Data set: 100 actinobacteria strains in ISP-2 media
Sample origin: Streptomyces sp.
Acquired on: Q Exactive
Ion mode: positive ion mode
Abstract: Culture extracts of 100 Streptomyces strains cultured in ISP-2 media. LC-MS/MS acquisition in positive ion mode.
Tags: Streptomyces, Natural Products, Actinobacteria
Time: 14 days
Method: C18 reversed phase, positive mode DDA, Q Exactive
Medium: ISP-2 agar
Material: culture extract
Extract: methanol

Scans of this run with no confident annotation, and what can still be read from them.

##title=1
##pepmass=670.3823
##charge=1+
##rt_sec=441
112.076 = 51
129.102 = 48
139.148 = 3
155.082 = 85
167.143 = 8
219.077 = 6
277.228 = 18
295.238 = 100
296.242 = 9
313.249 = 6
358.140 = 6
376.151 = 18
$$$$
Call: Fragments with one fitting formula: 167.143 C11H19O+, 155.082 C7H11N2O2+, 129.102 C6H13N2O+, 112.076 C6H10NO+. Formula: undetermined. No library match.

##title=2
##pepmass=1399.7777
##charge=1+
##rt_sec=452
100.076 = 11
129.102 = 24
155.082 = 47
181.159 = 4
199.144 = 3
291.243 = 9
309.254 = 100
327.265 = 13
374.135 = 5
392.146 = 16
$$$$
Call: Ion C72H107N10O18+, likely [2M+H]+ of C36H53N5O9; structure open. This ion alone may not settle the call.
Peak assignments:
- 327.265 C18H35N2O3+
- 309.254 C18H33N2O2+
- 291.243 C18H31N2O+
- 181.159 C12H21O+
- 155.082 C7H11N2O2+
- 129.102 C6H13N2O+
- 100.076 C5H10NO+

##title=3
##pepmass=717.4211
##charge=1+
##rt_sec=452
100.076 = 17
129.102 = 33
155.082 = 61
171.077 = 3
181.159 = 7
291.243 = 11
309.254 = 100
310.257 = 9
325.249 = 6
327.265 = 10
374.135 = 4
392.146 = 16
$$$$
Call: Fragments with one fitting formula: 155.082 C7H11N2O2+, 129.102 C6H13N2O+, 100.076 C5H10NO+. Formula: undetermined. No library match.

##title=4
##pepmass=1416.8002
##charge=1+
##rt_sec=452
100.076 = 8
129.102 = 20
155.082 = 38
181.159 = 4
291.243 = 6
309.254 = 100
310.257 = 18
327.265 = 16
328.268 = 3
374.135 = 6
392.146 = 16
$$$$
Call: Ion C72H110N11O18+, likely [2M+NH4]+ of C36H53N5O9; structure open. This ion alone may not settle the call.
Peak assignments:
- 327.265 C18H35N2O3+
- 309.254 C18H33N2O2+
- 291.243 C18H31N2O+
- 155.082 C7H11N2O2+
- 129.102 C6H13N2O+
- 100.076 C5H10NO+

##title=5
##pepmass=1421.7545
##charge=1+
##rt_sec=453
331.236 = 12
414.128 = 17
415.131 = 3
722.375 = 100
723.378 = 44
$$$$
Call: Ion formula probably C72H106N10NaO18+. This ion alone may not settle the call. Much of the strong signal is not assigned to this ion.

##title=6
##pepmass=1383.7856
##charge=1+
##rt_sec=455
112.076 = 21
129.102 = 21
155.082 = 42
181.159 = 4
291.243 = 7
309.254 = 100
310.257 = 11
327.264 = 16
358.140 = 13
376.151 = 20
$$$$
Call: Fragments with one fitting formula: 155.082 C7H11N2O2+, 129.102 C6H13N2O+, 112.076 C6H10NO+. Formula: undetermined. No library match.

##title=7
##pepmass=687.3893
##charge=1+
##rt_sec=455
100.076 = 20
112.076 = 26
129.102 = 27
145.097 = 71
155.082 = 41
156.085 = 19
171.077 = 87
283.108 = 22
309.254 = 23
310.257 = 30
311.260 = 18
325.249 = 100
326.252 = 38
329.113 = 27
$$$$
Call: Fragments with one fitting formula: 171.077 C7H11N2O3+, 155.082 C7H11N2O2+, 145.097 C6H13N2O2+, 129.102 C6H13N2O+, 112.076 C6H10NO+, 100.076 C5H10NO+. Candidate ion formulas, none certain: C34H59N2O10S+, score 0.12. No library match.

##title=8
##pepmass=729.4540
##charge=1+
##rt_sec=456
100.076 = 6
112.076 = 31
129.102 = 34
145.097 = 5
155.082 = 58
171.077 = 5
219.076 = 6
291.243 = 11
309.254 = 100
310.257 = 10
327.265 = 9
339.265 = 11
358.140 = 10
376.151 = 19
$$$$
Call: Fragments with one fitting formula: 155.082 C7H11N2O2+, 129.102 C6H13N2O+, 112.076 C6H10NO+. Candidate ion formulas, none certain: C37H65N2O12+, score 0.15. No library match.

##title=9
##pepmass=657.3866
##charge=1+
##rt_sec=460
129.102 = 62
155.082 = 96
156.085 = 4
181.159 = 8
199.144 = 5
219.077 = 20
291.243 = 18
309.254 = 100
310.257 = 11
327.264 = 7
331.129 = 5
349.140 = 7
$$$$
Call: Fragments with one fitting formula: 155.082 C7H11N2O2+, 129.102 C6H13N2O+. Formula: undetermined. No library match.

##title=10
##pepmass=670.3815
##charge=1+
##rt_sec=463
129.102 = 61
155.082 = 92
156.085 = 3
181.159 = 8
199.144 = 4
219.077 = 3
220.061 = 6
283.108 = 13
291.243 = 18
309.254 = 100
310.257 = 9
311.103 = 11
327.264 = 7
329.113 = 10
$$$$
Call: Fragments with one fitting formula: 155.082 C7H11N2O2+, 129.102 C6H13N2O+. Formula: undetermined. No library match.

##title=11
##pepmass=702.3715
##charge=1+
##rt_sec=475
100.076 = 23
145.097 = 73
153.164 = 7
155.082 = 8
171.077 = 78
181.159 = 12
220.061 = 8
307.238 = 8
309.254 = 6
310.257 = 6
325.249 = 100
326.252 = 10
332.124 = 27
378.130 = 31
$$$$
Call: Fragments with one fitting formula: 171.077 C7H11N2O3+, 155.082 C7H11N2O2+, 153.164 C11H21+, 145.097 C6H13N2O2+, 100.076 C5H10NO+. Formula: undetermined. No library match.

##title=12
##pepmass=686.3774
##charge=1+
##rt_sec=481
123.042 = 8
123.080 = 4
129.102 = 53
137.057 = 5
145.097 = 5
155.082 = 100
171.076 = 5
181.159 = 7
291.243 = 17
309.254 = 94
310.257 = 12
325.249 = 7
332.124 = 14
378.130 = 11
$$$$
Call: Fragments with one fitting formula: 171.076 C7H11N2O3+, 155.082 C7H11N2O2+, 145.097 C6H13N2O2+, 129.102 C6H13N2O+. Formula: undetermined. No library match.

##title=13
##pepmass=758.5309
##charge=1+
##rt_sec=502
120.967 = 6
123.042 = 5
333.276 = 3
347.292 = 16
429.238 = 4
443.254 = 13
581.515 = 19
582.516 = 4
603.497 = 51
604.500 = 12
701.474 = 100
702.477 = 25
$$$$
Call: A weak lead: PE 34:0;O, C39H78NO9P, [M+Na]+.
Peak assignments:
- 701.474 C36H71NaO9P+
- 581.515 C36H69O5+
- 443.254 C21H41NaO6P+
- 347.292 C21H40NaO2+
- 123.042 C5H8NaO2+

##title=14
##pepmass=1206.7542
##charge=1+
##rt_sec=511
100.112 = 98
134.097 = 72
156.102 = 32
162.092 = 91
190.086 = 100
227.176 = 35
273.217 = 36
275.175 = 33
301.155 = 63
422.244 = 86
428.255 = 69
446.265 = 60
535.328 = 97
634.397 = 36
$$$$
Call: Fragments with one fitting formula: 156.102 C8H14NO2+, 134.097 C9H12N+, 100.112 C6H14N+. Formula: undetermined. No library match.

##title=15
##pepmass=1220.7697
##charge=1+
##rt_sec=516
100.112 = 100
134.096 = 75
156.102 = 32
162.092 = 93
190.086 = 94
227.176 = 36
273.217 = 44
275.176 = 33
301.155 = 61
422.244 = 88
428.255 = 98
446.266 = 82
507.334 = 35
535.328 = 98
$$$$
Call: Fragments with one fitting formula: 156.102 C8H14NO2+, 134.096 C9H12N+, 100.112 C6H14N+. Formula: undetermined. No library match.
